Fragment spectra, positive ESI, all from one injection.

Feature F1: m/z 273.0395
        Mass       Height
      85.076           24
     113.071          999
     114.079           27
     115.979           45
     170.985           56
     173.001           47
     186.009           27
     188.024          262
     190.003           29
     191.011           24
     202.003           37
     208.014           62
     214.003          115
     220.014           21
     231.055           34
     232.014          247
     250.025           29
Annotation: Reads as iron adduct ion (FeC8H15N3O4+). RT 12.5 min.

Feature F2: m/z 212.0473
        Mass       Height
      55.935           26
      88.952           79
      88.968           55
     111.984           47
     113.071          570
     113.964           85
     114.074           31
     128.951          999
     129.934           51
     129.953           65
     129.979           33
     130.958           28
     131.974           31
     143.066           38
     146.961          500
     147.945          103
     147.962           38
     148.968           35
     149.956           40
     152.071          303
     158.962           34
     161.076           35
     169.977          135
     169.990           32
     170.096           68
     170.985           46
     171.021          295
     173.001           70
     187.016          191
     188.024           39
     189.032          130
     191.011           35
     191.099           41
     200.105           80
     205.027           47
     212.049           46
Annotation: Reads as iron adduct ion (FeC7H14N3O+). RT 12.5 min.

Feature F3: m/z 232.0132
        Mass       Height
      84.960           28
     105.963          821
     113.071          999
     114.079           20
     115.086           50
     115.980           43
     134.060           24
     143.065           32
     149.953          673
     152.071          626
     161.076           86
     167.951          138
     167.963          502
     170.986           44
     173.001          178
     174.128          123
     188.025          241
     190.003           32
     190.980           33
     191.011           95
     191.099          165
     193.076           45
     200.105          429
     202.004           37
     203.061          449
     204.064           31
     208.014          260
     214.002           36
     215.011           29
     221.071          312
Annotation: Neutral losses: CO2 to 188.025. RT 12.5 min.

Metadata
Mass spectrometer: Q Exactive
Sample: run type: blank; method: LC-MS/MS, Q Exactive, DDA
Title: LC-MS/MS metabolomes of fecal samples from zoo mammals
